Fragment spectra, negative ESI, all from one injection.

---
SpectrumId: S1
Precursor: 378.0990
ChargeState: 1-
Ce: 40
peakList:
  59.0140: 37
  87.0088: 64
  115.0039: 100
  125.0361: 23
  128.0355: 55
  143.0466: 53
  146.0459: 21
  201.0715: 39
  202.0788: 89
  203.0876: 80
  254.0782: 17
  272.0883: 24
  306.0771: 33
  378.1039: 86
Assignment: Fragments with one fitting formula: 146.0459 C5H8NO4-, 143.0466 C5H7N2O3-, 128.0355 C5H6NO3-, 125.0361 C5H5N2O2-, 115.0039 C4H3O4-, 87.0088 C3H3O3-, 59.0140 C2H3O2-. Tentative formulas, best first: C13H22N3O6P2- (97% of fragment height). Eluted at 4.8 min.

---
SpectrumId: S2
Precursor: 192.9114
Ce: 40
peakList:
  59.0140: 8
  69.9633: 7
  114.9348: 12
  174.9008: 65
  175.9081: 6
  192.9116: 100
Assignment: Likely inorganic or metal-containing ion. Eluted at 5.0 min.

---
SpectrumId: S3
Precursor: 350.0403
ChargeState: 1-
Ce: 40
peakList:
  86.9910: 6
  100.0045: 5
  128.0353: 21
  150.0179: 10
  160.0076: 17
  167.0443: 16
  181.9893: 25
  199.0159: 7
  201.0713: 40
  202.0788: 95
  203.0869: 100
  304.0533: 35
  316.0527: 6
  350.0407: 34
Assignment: Fragments with one fitting formula: 128.0353 C5H6NO3-, 100.0045 C3H2NO3-. Tentative formulas, best first: C17H11ClF2NO3- (54% of fragment height). Eluted at 5.0 min.

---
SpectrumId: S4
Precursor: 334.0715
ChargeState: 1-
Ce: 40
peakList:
  53.0285: 3
  87.0571: 3
  99.0569: 4  # C4H7N2O-
  128.0357: 11  # C5H6NO3-
  141.8830: 2
  143.0470: 9  # C5H7N2O3-
  160.0080: 5  # C5H6NO3S-
  201.0714: 40
  202.0788: 100
  203.0873: 84
  282.0743: 4
  300.0830: 5  # C11H14N3O7- (loss of H2S)
  334.0701: 9  # C11H16N3O7S- precursor
Assignment: C11H16N3O7S-; most likely C10H15N3O5S as [M+HCOO]-. No structure assigned. Likely class: Carboxylic acids and derivatives. Another ion of the same compound would help confirm this. Eluted at 5.0 min.

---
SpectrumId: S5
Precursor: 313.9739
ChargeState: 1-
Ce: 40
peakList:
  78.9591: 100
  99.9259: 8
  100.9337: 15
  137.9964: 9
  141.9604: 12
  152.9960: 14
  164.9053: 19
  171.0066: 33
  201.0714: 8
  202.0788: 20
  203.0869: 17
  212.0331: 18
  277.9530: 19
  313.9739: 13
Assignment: Likely inorganic or metal-containing ion. Eluted at 4.8 min.

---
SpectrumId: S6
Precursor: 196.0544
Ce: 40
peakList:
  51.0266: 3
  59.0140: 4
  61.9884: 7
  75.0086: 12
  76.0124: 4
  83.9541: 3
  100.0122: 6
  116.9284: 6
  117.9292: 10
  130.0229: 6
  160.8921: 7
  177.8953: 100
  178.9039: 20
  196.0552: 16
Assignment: Ion formula probably C6H11O7-. The selected precursor is its M+1 isotope peak. The spectrum may be mixed. Eluted at 5.0 min.

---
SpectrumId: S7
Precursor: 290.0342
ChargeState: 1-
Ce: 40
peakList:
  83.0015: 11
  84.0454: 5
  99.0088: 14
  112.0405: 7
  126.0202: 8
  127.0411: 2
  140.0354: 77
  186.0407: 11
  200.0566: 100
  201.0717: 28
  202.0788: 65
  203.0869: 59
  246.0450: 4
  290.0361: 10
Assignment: Fragments with one fitting formula: 140.0354 C6H6NO3-, 126.0202 C5H4NO3-, 112.0405 C5H6NO2-, 99.0088 C4H3O3-. Eluted at 4.9 min.

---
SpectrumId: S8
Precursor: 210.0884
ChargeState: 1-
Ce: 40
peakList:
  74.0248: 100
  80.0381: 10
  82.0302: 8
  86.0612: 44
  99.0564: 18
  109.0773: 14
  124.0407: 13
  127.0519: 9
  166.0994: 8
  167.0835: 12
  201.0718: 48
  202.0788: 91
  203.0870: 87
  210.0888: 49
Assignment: C9H12N3O3-; most likely C9H13N3O3 as [M-H]-. No structure assigned. Eluted at 5.0 min.

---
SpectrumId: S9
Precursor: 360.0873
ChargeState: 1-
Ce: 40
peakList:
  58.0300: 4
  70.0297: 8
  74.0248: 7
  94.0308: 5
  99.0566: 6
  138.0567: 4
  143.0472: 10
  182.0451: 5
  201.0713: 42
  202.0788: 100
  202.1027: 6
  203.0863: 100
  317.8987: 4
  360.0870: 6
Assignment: Tentative formulas, best first: C21H14NO5- (60% of fragment height). If right, neutral C21H15NO5, [M-H]-. If C21H14NO5-: fragments: 94.0308 C5H4NO-, 74.0248 C2H4NO2-, 70.0297 C3H4NO-. Eluted at 4.9 min.

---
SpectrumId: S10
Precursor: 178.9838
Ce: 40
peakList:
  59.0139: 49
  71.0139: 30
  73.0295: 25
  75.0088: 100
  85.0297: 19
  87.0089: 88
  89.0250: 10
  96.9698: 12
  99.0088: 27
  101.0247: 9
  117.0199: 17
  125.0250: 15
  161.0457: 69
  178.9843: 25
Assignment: Fragments with one fitting formula: 75.0088 C2H3O3-. The spectrum may be mixed. Eluted at 5.0 min.

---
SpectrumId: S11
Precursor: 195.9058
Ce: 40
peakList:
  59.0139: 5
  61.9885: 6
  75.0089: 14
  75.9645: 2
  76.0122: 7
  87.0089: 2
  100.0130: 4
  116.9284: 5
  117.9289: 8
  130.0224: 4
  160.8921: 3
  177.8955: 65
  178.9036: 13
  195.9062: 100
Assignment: Likely inorganic or metal-containing ion. Eluted at 4.8 min.

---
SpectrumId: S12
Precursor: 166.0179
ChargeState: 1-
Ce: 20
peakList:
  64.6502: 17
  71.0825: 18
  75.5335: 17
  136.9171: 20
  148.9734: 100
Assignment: Ion formula probably C4H8NO4S-. Much of the strong signal is not assigned to this ion. Eluted at 4.8 min.

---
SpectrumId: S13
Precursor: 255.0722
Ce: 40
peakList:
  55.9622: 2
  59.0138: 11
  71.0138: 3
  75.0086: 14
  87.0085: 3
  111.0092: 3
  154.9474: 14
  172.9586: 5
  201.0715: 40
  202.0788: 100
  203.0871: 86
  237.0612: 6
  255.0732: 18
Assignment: Ion formula probably C8H15O9-. Another ion of the same compound would help confirm this. Much of the strong signal is not assigned to this ion. The spectrum may be mixed. Eluted at 5.0 min.

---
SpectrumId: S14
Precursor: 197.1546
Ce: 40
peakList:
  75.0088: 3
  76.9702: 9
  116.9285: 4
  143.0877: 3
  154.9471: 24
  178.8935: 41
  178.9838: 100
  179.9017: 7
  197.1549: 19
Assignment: Ion formula probably C12H21O2-. Much of the strong signal is not assigned to this ion. The spectrum may be mixed. Eluted at 5.0 min.

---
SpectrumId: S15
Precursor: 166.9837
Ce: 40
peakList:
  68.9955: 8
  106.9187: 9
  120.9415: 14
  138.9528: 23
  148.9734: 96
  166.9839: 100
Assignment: Mass differences fit H2O to 148.9734, C2H4 to 138.9528, C2H6O to 120.9415. Tentative formulas, best first: C4H7O3S2- (60% of fragment height). If right, neutral C4H8O3S2, [M-H]-. If C4H7O3S2-: assigned ions: 148.9734 C4H5O2S2-, 138.9528 C2H3O3S2-, 120.9415 C2HO2S2-. Eluted at 4.9 min.

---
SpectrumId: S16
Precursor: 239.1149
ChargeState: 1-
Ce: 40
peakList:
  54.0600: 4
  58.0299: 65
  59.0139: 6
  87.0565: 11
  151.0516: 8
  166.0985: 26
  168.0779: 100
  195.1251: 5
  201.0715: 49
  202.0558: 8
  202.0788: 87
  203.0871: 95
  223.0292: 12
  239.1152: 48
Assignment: [M-H]- of C10H16N4O3; best candidate, uncertain: Anserine, Cn1cncc1CC(NC(=O)CCN)C(=O)O. Eluted at 4.9 min.

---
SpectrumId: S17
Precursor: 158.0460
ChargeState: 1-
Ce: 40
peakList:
  114.0563: 100  # C5H8NO2- (loss of CO2)
  114.8776: 5
  131.0241: 6
Assignment: C6H8NO4-; most likely C6H9NO4 as [M-H]-. No structure assigned. Eluted at 4.9 min.
Structure candidates for C6H9NO4 [M-H]-, most likely first: CCG-IV, NC(C(=O)O)C1CC1C(=O)O, p=8%; pyrrolidine-2,4-dicarboxylic acid, O=C(O)C1CNC(C(=O)O)C1, p=4%; none of these, p=88%

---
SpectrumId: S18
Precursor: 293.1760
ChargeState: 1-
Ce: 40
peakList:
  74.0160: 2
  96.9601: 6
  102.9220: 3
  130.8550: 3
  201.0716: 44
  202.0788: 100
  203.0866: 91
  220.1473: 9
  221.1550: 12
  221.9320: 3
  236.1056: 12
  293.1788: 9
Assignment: Ion formula probably C17H25O4-. Much of the strong signal is not assigned to this ion. Eluted at 4.8 min.

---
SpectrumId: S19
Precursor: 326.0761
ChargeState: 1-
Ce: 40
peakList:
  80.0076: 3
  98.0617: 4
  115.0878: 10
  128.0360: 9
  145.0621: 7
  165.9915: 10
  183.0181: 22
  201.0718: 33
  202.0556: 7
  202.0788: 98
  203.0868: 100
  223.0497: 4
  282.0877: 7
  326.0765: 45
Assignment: Tentative formulas, best first: C14H11F3N3O3- (81% of fragment height); C19H14ClFNO- (55% of fragment height). If right, neutral C14H12F3N3O3, [M-H]-. If C14H11F3N3O3-: assigned ions: 183.0181 C8H2F3N2-, 145.0621 C5H9N2O3-, 128.0360 C5H6NO3-, 98.0617 C5H8NO-. Eluted at 4.9 min.

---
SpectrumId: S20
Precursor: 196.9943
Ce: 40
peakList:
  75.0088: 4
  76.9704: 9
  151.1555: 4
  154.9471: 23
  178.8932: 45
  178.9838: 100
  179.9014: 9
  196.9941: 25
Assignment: Likely inorganic or metal-containing ion. The spectrum may be mixed. Eluted at 4.9 min.

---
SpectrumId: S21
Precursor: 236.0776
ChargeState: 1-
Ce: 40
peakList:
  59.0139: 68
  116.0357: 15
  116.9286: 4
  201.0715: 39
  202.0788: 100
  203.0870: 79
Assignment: Ion formula probably C8H14NO7-. Much of the strong signal is not assigned to this ion. Eluted at 4.9 min.

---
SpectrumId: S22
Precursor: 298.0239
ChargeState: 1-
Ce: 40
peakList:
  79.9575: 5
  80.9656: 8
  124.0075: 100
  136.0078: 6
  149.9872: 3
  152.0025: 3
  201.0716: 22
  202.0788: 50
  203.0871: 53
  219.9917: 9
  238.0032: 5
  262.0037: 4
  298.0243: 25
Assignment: Likely calcium adduct ion: CaC10H12NO7-. Eluted at 4.8 min.

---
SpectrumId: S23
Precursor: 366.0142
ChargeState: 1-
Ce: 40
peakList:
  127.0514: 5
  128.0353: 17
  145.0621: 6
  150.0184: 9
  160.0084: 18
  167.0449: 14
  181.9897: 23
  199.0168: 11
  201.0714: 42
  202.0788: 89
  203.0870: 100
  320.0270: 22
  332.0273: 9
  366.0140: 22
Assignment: Fragments with one fitting formula: 145.0621 C5H9N2O3-, 128.0353 C5H6NO3-. Eluted at 5.0 min.

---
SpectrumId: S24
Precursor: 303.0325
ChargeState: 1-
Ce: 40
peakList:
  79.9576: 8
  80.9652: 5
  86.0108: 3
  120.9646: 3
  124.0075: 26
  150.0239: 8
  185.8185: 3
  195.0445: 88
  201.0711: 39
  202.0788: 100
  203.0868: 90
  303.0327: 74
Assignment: C7H15N2O7S2-; most likely C7H16N2O7S2 as [M-H]-. No structure assigned. Eluted at 4.9 min.

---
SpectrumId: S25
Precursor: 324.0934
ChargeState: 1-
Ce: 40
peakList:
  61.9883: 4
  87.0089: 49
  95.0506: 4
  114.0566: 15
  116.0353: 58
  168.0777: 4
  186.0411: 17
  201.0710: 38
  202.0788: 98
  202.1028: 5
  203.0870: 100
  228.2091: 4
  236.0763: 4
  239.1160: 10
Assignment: Fragments with one fitting formula: 116.0353 C4H6NO3-, 114.0566 C5H8NO2-, 87.0089 C3H3O3-. Eluted at 4.9 min.

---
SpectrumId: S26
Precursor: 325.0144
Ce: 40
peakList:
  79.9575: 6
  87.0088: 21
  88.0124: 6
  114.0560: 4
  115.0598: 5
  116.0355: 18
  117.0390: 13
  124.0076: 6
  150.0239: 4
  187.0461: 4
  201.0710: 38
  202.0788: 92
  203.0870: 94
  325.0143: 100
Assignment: Ion formula probably C7H14N2NaO7S2-. Another ion of the same compound would help confirm this. The spectrum may be mixed. Eluted at 4.9 min.

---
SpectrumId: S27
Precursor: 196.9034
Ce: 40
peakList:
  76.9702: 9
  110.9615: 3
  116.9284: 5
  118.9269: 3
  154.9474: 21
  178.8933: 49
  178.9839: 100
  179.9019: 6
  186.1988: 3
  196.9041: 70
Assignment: Likely inorganic or metal-containing ion. The spectrum may be mixed. Eluted at 5.0 min.

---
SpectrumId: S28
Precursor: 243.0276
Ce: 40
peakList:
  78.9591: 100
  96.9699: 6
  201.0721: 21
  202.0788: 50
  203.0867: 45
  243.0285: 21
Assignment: C6H12O8P-; most likely C6H13O8P as [M-H]-. No structure assigned. Eluted at 4.9 min.

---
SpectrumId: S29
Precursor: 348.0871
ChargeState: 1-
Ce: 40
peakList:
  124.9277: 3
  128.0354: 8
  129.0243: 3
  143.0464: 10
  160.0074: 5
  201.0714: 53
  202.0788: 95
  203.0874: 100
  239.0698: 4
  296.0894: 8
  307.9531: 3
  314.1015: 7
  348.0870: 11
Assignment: Fragments with one fitting formula: 143.0464 C5H7N2O3-, 128.0354 C5H6NO3-. Eluted at 4.8 min.

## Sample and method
Acquired on: Thermo Orbitrap Exploris 120
Run type: pooled QC
Sample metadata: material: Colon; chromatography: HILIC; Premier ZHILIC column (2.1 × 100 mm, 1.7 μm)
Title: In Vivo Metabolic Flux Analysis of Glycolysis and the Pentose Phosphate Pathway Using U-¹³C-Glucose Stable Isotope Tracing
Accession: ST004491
